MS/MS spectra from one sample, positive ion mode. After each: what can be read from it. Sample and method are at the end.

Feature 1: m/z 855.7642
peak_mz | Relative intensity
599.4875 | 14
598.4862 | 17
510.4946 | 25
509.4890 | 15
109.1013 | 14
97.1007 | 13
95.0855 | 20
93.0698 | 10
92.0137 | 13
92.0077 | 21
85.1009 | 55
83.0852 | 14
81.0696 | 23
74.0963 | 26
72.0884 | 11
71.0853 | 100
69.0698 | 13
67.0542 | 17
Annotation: Ion formula probably C55H100NO5+. What was isolated is the M+1 isotope of that ion. Estimated probability 0.85. RT 25.5 min. Collision energy 30.

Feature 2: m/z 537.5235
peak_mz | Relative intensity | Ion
407.3159 | 4 | 
323.1746 | 4 | 
299.3059 | 5 | 
282.2787 | 18 | 
123.1164 | 3 | 
109.1009 | 5 | C8H13+
99.1167 | 4 | 
97.1013 | 4 | C7H13+
95.0852 | 14 | C7H11+
93.0367 | 4 | 
92.0081 | 11 | 
85.1010 | 62 | C6H13+
83.0852 | 6 | C6H11+
81.0695 | 4 | 
71.0853 | 100 | C5H11+
69.0696 | 7 | C5H9+
57.0699 | 99 | C4H9+
57.0336 | 34 | C3H5O+
Annotation: Ion formula probably C35H69O3+. Estimated probability 0.60. RT 26.2 min. Collision energy 30.

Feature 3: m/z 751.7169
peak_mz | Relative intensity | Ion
523.5042 | 11 | 
495.4748 | 11 | C32H63O3+
393.4785 | 7 | 
269.9658 | 6 | 
127.1468 | 6 | 
95.0851 | 10 | C7H11+
92.0083 | 7 | 
88.1120 | 26 | 
85.1009 | 67 | C6H13+
81.0698 | 13 | C6H9+
71.0853 | 99 | C5H11+
57.0700 | 100 | C4H9+
57.0335 | 46 | C3H5O+
Annotation: C48H95O5+; most likely C48H94O5 as [M+H]+. No structure assigned. Estimated probability 0.80. RT 26.4 min. Collision energy 30.

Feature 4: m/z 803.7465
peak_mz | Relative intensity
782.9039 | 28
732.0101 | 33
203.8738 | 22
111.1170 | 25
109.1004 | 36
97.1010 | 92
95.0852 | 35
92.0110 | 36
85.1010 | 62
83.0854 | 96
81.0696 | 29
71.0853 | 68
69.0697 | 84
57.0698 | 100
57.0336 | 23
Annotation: Low-mass fragments fit 111.1170 C8H15+, 109.1004 C8H13+, 97.1010 C7H13+, 95.0852 C7H11+, 85.1010 C6H13+, 83.0854 C6H11+, 81.0696 C6H9+, 71.0853 C5H11+, 69.0697 C5H9+, 57.0698 C4H9+, 57.0336 C3H5O+. RT 26.2 min. Collision energy 30.

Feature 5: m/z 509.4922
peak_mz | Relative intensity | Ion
109.1009 | 6 | C8H13+
99.1164 | 5 | C7H15+
97.1010 | 4 | 
95.0855 | 11 | C7H11+
92.0091 | 6 | 
85.1009 | 61 | C6H13+
83.0851 | 3 | 
81.0698 | 6 | C6H9+
71.0854 | 91 | C5H11+
69.0695 | 4 | C5H9+
67.0541 | 4 | C5H7+
57.0701 | 100 | C4H9+
57.0337 | 34 | C3H5O+
Annotation: Ion formula probably C33H65O3+. Estimated probability 0.80. RT 26.0 min. Collision energy 30.

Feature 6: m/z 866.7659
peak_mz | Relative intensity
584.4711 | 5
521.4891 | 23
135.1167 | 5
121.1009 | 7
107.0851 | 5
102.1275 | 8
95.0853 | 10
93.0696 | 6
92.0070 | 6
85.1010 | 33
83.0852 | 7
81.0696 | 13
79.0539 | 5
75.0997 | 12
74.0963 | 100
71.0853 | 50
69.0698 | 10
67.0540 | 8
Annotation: Low-mass fragments fit 135.1167 C10H15+, 121.1009 C9H13+, 107.0851 C8H11+, 102.1275 C6H16N+, 95.0853 C7H11+, 93.0696 C7H9+, 85.1010 C6H13+, 83.0852 C6H11+, 81.0696 C6H9+, 74.0963 C4H12N+, 71.0853 C5H11+, 69.0698 C5H9+, 67.0540 C5H7+. The spectrum may be mixed. RT 25.1 min. Collision energy 30.

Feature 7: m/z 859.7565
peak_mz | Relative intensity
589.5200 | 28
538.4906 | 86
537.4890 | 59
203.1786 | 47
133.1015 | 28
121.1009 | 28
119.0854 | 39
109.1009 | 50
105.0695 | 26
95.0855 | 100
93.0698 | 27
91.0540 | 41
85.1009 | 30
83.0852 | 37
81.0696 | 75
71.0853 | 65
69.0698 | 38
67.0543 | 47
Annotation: The ion is C54H100NO6+. What was isolated is the M+1 isotope of that ion. Estimated probability 0.94. RT 25.1 min. Collision energy 30.

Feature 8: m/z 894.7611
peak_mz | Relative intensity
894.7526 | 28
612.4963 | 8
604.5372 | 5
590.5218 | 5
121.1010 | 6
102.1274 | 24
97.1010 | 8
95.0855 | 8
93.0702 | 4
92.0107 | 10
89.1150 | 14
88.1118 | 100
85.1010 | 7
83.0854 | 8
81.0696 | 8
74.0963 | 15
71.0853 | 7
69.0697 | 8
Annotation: Ion formula probably C56H102NaO6+. What was isolated is the M+1 isotope of that ion. The spectrum may be mixed. RT 25.7 min. Collision energy 30.

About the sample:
Species: Mus musculus
Mass spectrometer: Thermo Q Exactive Orbitrap
Preparation in this study: Modified Folch extraction (methanol/chloroform/water 5:5:2) with internal standards; UHPLC on Accucore C30 column, Q Exactive Orbitrap, positive mode, full MS 200-2000 m/z with data-dependent MS2.
Strain: 3T3-L1
Genotype: wild type
Material: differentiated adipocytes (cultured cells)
Dose: 100 uM
Treatment: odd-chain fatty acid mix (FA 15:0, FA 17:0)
Time: 96 h
Dataset: Quantifying acyl-chain diversity in isobaric compound lipids containing monomethyl branched-chain fatty acids
Accession: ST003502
